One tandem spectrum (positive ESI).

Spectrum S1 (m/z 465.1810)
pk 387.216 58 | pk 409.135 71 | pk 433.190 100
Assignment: Candidate ion formulas, none certain: C21H29N4O6S+ (score 0.12, explains 89%). RT 4.3 min.

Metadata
MS platform: LTQ Velos ETD
Study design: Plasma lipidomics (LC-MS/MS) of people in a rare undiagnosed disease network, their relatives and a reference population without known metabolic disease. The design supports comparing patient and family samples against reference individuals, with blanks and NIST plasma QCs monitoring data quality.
Method: LC-MS/MS lipidomics positive mode
Run type: pooled QC
Dataset: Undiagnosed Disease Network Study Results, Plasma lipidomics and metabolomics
